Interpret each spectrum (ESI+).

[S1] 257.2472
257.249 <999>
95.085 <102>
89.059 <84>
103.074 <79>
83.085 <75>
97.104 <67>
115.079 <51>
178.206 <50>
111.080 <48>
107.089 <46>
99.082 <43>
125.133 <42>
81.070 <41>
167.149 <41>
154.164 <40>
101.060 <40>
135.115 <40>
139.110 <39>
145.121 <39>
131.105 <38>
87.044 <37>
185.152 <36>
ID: Main product ions: 103.074 C5H11O2+, 95.085 C7H11+, 83.085 C6H11+. Composition C16H33O2+; not identified further. It comes off at 477 s.

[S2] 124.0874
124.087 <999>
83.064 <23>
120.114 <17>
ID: Composition C6H10N3+; not identified further. This scan alone may not settle the call. It comes off at 537 s.

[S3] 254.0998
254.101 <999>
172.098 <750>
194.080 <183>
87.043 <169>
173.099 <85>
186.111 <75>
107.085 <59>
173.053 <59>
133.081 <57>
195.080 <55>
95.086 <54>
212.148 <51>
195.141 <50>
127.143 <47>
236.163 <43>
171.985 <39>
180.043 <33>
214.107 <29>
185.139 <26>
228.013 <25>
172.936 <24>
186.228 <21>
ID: [M+Na]+ of C10H17NO5; best candidate, uncertain: 2-[acetyl(2-acetyloxyethyl)amino]ethyl acetate, CC(=O)OCCN(CCOC(C)=O)C(C)=O. Confidence 0.59. It comes off at 545 s.
Structure candidates for C10H17NO5 [M+Na]+, most likely first: 0.59 2-[acetyl(2-acetyloxyethyl)amino]ethyl acetate, CC(=O)OCCN(CCOC(C)=O)C(C)=O | 0.41 other

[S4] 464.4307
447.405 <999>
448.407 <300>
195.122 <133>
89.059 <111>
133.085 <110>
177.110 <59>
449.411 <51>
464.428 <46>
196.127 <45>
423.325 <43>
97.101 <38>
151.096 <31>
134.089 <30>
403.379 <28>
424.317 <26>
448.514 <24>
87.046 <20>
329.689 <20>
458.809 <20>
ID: Precursor loses NH3 to 447.405. Fragment formulas: 447.405 C26H55O5+, 195.122 C8H19O5+. Tentatively 2-[2-[2-(2-octadecoxyethoxy)ethoxy]ethoxy]ethanol, CCCCCCCCCCCCCCCCCCOCCOCCOCCOCCO or a related isomer (C26H54O5, [M+NH4]+). Confidence 0.54. It comes off at 535 s.
Structure candidates for C26H54O5 [M+NH4]+, most likely first: 0.54 2-[2-[2-(2-octadecoxyethoxy)ethoxy]ethoxy]ethanol, CCCCCCCCCCCCCCCCCCOCCOCCOCCOCCO | 0.46 other

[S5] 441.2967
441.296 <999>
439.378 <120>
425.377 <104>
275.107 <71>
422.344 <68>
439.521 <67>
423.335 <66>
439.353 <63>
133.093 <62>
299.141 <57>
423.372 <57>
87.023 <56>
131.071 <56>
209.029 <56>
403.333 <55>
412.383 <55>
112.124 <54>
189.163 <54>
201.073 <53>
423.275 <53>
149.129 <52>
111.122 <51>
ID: Ion formula probably C26H42NaO4+. This scan alone may not settle the call. It comes off at 544 s.

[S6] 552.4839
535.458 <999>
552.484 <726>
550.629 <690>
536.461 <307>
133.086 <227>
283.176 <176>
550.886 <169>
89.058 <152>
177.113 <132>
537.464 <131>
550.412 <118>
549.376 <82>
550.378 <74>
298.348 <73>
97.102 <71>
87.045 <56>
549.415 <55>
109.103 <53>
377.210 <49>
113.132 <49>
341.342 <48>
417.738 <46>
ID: Precursor loses NH3 to 535.458. Ion formula probably C30H66NO7+. This scan alone may not settle the call. It comes off at 536 s.

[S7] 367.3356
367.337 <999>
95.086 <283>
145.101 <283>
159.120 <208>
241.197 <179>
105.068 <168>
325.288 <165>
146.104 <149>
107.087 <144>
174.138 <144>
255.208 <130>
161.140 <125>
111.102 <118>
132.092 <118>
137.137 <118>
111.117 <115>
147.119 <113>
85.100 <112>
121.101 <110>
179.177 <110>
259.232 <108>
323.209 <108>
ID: Precursor loses C3H6 to 325.288. Peaks explained: 325.288 C24H37+, 241.197 C18H25+, 145.101 C11H13+, 95.086 C7H11+. Ion formula probably C27H43+. It comes off at 501 s.

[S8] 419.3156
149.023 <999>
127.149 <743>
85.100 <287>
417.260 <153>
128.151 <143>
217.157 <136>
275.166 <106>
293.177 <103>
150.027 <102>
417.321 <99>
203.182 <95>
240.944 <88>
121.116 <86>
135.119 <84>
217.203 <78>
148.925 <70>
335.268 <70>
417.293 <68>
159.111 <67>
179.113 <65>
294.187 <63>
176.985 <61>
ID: Composition C26H43O4+; not identified further. This scan alone may not settle the call. Confidence 0.96. It comes off at 545 s.

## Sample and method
Listed for the study as a whole: Homo sapiens, environmental samples
Mass spectrometer: maXis
Preparation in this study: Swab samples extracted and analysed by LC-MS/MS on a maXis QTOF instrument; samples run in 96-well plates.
Material: house wall surface
Project: Amazon skin and environmental samples
Accession: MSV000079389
